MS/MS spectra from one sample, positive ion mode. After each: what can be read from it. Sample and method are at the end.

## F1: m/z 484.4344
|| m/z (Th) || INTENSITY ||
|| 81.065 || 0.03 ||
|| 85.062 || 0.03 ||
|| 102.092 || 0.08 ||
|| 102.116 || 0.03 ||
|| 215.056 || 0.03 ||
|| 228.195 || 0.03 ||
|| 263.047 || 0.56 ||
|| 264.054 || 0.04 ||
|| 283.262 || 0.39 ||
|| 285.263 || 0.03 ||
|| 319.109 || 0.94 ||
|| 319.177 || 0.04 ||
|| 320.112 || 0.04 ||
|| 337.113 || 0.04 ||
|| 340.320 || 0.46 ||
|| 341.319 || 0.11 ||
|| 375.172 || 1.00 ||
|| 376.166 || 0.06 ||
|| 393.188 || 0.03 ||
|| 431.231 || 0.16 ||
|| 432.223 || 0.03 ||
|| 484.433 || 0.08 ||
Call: Best ion formula, uncertain: C29H58NO4+. This scan alone may not settle the call. Much of the strong signal is not assigned to this ion. It comes off at 487 s.

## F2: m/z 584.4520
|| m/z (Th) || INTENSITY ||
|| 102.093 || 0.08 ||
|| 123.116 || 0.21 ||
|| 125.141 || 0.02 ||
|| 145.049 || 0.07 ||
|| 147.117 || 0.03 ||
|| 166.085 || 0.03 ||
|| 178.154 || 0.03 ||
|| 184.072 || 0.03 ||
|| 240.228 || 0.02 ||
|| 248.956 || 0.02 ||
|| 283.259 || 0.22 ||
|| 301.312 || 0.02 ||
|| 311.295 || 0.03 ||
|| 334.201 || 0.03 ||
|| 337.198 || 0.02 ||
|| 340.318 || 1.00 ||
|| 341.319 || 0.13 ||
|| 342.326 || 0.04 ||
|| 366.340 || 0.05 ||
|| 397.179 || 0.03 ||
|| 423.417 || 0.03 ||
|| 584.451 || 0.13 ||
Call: Fragments: 340.318 C21H42NO2+, 123.116 C9H15+. Likely formula C33H61NO7 ([M+H]+, ion C33H62NO7+). Likely class: Fatty Acyls. (p = 0.89). It comes off at 494 s.
Possible structures for C33H61NO7 [M+H]+ (probability): CCCCCCCCCCCCCCCC(=O)OCCN1C(C)(C)CC(OC(=O)CCC(=O)OCCO)CC1(C)C (in silico) 0.19; none of these 0.81

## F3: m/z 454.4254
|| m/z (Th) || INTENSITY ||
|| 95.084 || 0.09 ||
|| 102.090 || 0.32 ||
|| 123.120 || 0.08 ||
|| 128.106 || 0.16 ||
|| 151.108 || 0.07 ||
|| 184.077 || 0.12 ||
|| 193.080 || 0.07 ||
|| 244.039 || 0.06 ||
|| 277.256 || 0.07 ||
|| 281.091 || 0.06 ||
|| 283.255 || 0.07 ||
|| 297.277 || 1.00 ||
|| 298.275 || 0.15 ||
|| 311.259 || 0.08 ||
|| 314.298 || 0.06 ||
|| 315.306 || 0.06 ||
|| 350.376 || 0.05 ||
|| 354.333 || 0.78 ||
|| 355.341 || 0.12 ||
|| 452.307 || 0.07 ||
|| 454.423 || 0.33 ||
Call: Likely formula C28H55NO3 ([M+H]+, ion C28H56NO3+). Likely class: Fatty Acyls. (p = 0.84). It comes off at 517 s.
Possible structures for C28H55NO3 [M+H]+ (probability): CCCCCCCCCCCCCCCCC(=O)OCCN1C(C)(C)CC(O)CC1(C)C (in silico) 0.15; none of these 0.85

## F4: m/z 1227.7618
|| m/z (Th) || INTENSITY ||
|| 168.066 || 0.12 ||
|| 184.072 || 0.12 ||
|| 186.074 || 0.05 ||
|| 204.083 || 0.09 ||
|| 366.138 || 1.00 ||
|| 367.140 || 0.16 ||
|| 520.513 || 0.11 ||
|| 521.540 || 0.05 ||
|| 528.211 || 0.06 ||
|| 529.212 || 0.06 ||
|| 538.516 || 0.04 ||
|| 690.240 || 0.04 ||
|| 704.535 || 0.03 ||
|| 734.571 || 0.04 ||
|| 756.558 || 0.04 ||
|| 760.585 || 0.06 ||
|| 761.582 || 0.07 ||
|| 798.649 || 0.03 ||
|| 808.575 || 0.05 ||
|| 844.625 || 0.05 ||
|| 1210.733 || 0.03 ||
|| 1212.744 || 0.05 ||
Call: Best ion formula, uncertain: C60H111N2O23+. (p = 0.58). It comes off at 518 s.
Possible structures for C60H110N2O23 [M+H]+ (probability): Gb4Cer d18:1/16:0, CCCCCCCCCCCCCC=CC(O)C(COC1OC(CO)C(OC2OC(CO)C(OC3OC(CO)C(O)C(OC4OC(CO)C(O)C(O)C4NC(C)=O)C3O)C(O)C2O)C(O)C1O)NC(=O)CCCCCCCCCCCCCCC 0.14; GA1 d18:1/16:0, CCCCCCCCCCCCCC=CC(O)C(COC1OC(CO)C(OC2OC(CO)C(OC3OC(CO)C(O)C(OC4OC(CO)C(O)C(O)C4O)C3NC(C)=O)C(O)C2O)C(O)C1O)NC(=O)CCCCCCCCCCCCCCC 0.07; GA1 d18:0/28:5, CCCCCCC=CCCCCCCCC(=O)NC(COC1OC(CO)C(OC2OC(CO)C(OC3OC(CO)C(O)C(OC4OC(CO)C(O)C(O)C4O)C3NC(C)=O)C(O)C2O)C(O)C1O)C(O)CCCCCCCCCCCCCCC 0.06; GA1 d20:0/14:1, CCCCC=CCCCCCCCC(=O)NC(COC1OC(CO)C(OC2OC(CO)C(OC3OC(CO)C(O)C(OC4OC(CO)C(O)C(O)C4O)C3NC(C)=O)C(O)C2O)C(O)C1O)C(O)CCCCCCCCCCCCCCCCC 0.05; Gb4Cer d18:0/16:1, CCCCCCC=CCCCCCCCC(=O)NC(COC1OC(CO)C(OC2OC(CO)C(OC3OC(CO)C(O)C(OC4OC(CO)C(O)C(O)C4NC(C)=O)C3O)C(O)C2O)C(O)C1O)C(O)CCCCCCCCCCCCCCC 0.05; none of these 0.63

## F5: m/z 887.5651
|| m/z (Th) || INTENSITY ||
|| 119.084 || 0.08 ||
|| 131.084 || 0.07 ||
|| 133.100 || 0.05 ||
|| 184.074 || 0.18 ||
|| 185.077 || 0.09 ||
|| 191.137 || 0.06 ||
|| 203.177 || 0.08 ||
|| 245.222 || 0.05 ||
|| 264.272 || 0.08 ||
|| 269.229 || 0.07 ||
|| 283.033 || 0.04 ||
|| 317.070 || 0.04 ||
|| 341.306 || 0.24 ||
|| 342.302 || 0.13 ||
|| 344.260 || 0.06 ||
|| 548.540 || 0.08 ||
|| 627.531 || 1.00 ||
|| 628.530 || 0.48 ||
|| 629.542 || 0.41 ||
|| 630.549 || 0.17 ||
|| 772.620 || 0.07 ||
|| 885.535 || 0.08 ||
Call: A weak lead: PI 38:4, C47H83O13P, [M+H]+. (p = 0.52). It comes off at 519 s.

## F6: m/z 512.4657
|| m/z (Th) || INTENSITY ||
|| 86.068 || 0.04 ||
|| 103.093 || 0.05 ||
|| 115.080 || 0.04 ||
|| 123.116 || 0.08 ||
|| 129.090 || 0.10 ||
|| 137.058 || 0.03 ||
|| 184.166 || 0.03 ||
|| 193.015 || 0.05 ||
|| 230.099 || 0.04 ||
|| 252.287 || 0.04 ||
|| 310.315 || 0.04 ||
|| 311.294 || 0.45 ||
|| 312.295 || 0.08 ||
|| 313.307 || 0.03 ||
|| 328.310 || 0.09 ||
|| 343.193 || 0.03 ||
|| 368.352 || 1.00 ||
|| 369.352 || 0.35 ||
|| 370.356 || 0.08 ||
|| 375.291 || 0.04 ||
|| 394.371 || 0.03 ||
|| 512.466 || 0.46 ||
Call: Best ion formula, uncertain: C31H62NO4+. (p = 0.66). It comes off at 541 s.

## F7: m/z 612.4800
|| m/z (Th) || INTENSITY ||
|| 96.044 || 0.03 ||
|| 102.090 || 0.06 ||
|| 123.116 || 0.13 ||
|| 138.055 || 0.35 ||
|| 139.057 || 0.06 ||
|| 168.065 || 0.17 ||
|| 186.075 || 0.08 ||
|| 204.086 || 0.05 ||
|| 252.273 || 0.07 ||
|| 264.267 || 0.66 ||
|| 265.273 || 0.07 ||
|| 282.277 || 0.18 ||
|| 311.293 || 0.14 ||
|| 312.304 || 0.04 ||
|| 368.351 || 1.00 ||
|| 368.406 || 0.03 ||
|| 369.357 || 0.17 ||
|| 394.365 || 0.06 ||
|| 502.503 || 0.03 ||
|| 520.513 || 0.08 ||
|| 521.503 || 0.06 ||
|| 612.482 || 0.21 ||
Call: A weak lead: HexCer 29:1;O2, C35H67NO8, [M+H-H2O]+. (p = 0.52). It comes off at 544 s.

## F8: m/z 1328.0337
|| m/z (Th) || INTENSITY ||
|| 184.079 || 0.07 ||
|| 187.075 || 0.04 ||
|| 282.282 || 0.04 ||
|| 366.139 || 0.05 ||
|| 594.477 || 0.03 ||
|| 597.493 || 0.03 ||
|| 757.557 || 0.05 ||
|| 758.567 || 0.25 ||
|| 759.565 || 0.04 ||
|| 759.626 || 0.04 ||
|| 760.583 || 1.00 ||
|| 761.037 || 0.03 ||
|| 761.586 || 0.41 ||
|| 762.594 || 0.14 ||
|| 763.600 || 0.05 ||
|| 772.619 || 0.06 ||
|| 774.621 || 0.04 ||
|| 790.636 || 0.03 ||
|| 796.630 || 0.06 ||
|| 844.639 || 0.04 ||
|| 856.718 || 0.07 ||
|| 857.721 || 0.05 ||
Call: Best ion formula, uncertain: C72H149N2O14P2+. This ion alone may not settle the call. Much of the strong signal is not assigned to this ion. It comes off at 548 s.

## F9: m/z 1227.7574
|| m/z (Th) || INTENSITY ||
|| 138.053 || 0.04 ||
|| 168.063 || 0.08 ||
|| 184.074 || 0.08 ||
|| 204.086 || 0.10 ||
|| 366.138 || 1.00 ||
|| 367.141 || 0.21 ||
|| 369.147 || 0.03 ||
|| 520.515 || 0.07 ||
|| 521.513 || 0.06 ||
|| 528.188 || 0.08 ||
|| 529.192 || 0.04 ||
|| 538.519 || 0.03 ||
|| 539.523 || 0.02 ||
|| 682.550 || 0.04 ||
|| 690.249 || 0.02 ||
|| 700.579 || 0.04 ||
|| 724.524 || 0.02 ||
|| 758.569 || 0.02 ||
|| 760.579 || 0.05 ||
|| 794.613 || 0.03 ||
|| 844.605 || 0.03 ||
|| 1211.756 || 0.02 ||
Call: [M+H]+ of C60H110N2O23; a weak lead is CCCCCCCCCCCCCC=CC(O)C(COC1OC(CO)C(OC2OC(CO)C(OC3OC(CO)C(O)C(O)C3NC(C)=O)C(OC3OC(CO)C(O)C(O)C3O)C2O)C(O)C1O)NC(=O)CCCCCCCCCCCCCCC or something close to it. (p = 0.51). It comes off at 564 s.

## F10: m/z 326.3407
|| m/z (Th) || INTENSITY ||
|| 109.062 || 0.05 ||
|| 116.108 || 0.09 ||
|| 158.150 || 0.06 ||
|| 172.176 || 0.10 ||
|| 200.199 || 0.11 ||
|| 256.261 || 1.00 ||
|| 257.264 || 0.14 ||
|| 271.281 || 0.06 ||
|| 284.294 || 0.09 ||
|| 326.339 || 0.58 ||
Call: Likely formula C21H43NO ([M+H]+, ion C21H44NO+). Likely class: Fatty Acyls. (p = 0.96). It comes off at 575 s.
Possible structures for C21H43NO [M+H]+ (probability): amylamine-C16:0, CCCCCCCCCCCCCCCC(=O)NCCCCC 0.16; N-(3-methylbutyl)hexadecanamide, CCCCCCCCCCCCCCCC(=O)NCCC(C)C 0.10; CCCCCCCCCCCCCCCC(=O)NCC(C)CC (in silico) 0.06; none of these 0.68

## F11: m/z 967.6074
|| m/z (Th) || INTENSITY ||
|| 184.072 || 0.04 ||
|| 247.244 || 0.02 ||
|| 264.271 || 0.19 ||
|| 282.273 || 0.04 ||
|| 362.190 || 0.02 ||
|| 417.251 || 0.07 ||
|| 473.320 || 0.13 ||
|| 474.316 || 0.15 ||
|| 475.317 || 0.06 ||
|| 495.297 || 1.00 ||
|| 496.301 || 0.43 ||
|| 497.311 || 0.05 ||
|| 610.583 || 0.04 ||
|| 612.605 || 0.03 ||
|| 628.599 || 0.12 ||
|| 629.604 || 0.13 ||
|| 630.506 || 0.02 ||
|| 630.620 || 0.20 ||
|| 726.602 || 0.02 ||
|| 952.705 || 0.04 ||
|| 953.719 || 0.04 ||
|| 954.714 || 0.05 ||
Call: Likely formula C29H45O3P ([2M+Na]+, ion C58H90NaO6P2+). Likely class: Benzene and substituted derivatives. This ion alone may not settle the call. (p = 0.87). It comes off at 588 s.

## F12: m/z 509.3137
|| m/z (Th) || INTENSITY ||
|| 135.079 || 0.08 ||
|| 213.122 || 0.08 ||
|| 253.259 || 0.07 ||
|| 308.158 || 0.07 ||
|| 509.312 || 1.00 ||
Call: Best ion formula, uncertain: C30H47NaO3P+. This ion alone may not settle the call. It comes off at 603 s.

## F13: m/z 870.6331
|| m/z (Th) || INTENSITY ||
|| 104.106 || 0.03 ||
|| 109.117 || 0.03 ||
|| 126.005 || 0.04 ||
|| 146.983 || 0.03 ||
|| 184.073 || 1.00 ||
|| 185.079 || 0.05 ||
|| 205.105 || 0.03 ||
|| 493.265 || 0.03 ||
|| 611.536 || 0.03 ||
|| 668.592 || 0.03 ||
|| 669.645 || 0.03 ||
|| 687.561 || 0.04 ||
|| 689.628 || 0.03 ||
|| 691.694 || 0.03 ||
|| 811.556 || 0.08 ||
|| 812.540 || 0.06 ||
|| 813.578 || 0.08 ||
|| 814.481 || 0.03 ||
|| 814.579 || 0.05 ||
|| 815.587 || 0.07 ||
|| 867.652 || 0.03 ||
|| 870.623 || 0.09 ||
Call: A weak lead: PC 44:7, C52H90NO8P, [M+H-H2O]+. This scan alone may not settle the call. (p = 0.66). It comes off at 611 s.

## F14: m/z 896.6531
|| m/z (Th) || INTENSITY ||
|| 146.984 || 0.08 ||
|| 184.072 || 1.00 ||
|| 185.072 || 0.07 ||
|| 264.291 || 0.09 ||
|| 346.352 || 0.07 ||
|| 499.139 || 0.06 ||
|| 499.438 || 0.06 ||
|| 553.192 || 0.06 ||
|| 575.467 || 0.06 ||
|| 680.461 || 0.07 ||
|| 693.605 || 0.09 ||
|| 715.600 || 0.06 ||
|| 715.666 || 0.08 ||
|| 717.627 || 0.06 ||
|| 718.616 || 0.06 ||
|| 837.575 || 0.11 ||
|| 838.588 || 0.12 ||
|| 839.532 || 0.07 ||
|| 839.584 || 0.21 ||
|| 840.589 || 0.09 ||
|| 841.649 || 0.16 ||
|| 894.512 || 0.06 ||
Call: Mass differences fit C3H9N to 837.575. Best ion formula, uncertain: C52H92NNaO7P+. This ion alone may not settle the call. (p = 0.60). It comes off at 619 s.

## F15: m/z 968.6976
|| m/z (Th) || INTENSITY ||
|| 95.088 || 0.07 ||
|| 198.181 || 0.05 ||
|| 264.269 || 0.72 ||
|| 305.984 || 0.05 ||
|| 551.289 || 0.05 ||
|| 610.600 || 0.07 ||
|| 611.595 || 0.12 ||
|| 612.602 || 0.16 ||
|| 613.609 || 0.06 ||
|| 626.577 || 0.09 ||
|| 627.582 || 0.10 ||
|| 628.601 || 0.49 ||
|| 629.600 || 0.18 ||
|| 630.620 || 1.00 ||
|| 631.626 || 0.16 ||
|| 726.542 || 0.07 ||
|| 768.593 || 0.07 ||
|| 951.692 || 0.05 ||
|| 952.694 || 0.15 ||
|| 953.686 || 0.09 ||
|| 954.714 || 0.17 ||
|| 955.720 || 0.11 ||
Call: A weak lead: Hex2Cer 40:1;O2, C52H99NO13, [M+Na]+. This ion alone may not settle the call. (p = 0.54). It comes off at 619 s.

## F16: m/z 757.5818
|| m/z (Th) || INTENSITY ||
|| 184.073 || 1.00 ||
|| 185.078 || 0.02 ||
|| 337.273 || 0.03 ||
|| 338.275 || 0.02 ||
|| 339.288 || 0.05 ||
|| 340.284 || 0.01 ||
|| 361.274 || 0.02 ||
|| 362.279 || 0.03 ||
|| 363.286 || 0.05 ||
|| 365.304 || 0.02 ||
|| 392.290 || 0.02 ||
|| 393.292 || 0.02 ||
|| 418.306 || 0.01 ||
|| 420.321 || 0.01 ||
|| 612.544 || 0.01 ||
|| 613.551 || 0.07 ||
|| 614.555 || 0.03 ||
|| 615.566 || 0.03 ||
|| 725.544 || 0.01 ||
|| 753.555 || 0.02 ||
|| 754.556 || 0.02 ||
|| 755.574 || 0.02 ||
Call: A weak lead: SM 37:3;O3, C42H81N2O7P, [M+H]+. (p = 0.63). It comes off at 621 s.

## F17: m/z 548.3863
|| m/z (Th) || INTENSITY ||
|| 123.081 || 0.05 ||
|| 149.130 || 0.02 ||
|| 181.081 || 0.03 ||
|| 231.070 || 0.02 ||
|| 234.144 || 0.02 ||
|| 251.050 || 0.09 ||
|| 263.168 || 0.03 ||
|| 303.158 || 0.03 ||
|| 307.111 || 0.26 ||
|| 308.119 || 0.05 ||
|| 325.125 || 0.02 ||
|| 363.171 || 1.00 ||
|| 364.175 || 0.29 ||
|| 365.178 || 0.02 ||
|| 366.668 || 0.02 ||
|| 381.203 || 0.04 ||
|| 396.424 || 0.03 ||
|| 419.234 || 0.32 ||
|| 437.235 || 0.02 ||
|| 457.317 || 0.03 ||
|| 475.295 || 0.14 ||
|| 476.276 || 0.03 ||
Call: Fragment formulas: 419.234 C24H36O4P+, 363.171 C20H28O4P+, 307.111 C16H20O4P+. Likely formula C32H51O4P ([M+NH4]+, ion C32H55NO4P+). (p = 0.82). It comes off at 637 s.
Possible structures for C32H51O4P [M+NH4]+ (probability): CCCCOP(=O)(Oc1ccc(C(C)(C)C)cc1C(C)(C)C)Oc1ccc(C(C)(C)C)cc1C(C)(C)C (in silico) 0.13; none of these 0.87

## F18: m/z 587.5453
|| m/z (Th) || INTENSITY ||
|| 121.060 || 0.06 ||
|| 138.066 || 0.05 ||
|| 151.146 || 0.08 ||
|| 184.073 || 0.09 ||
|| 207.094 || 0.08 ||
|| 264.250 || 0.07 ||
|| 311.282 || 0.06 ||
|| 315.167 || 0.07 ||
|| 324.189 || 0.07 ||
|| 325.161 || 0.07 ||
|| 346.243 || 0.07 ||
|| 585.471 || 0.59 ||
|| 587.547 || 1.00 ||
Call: Best ion formula, uncertain: C36H72N2NaO2+. This ion alone may not settle the call. It comes off at 640 s.

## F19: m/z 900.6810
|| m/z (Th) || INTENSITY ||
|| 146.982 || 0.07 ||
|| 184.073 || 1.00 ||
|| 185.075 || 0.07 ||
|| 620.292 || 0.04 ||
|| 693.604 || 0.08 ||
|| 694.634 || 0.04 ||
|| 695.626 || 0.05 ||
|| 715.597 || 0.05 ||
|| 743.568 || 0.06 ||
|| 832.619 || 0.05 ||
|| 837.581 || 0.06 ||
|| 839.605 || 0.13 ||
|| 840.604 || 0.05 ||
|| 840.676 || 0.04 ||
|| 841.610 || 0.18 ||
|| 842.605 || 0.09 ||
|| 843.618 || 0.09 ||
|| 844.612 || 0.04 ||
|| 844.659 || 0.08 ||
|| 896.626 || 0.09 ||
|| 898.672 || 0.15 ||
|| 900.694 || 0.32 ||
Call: Mass differences fit C3H9N to 841.610. A weak lead: PC O-46:8, C54H94NO7P, [M+H]+. (p = 0.58). It comes off at 645 s.

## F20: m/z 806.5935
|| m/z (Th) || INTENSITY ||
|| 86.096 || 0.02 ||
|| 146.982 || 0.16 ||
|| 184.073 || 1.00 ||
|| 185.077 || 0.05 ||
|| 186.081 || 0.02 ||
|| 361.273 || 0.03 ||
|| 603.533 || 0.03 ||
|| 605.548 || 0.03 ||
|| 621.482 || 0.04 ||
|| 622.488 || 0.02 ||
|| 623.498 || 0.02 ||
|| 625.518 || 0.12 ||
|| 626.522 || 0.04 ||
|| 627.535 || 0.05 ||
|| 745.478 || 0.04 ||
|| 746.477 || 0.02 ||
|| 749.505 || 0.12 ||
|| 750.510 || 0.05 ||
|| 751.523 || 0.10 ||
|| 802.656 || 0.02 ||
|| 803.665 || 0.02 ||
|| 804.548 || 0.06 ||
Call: Best ion formula, uncertain: C45H86NNaO7P+. This ion alone may not settle the call. (p = 0.58). It comes off at 648 s.

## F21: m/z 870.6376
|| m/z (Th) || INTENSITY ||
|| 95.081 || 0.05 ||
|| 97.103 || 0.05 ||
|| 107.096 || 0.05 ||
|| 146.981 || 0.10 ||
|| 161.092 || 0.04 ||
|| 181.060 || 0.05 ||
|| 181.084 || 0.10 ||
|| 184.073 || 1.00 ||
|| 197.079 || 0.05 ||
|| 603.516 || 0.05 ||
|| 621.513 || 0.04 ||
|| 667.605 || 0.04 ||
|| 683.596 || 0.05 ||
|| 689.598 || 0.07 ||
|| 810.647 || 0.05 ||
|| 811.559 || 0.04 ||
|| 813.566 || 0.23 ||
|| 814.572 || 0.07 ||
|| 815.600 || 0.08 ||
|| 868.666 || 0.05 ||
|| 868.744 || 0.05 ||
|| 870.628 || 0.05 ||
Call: Best ion formula, uncertain: C52H89NO7P+. This scan alone may not settle the call. (p = 0.72). It comes off at 650 s.

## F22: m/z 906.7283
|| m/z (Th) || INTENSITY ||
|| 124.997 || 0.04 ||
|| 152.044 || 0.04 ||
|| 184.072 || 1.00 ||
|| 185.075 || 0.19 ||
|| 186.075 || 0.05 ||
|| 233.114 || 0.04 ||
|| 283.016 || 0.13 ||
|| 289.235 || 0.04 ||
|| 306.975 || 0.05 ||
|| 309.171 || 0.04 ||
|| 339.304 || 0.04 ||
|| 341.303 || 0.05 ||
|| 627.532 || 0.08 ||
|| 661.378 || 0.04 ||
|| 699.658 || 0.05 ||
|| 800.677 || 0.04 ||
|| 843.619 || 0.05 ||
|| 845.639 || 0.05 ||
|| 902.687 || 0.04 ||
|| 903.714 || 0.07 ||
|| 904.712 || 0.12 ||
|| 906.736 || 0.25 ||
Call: Main product ions: 627.532 C41H71O4+, 341.303 C21H41O3+, 339.304 C25H39+, 289.235 C16H33O4+. Likely formula C54H100NO7P ([M+H]+, ion C54H101NO7P+). Likely class: Glycerophospholipids. (p = 0.75). It comes off at 652 s.

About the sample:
Sample origin: Homo sapiens
Mass spectrometer: maXis
Study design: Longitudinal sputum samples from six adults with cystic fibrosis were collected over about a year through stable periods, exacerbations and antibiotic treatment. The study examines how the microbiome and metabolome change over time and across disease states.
Run details: material: sputum; extract: ethyl acetate and methanol; clinical group: cystic fibrosis; method: Bruker maXis Impact II, C18 reversed-phase LC-MS/MS
Project: Longitudinal CF Sputum Samples
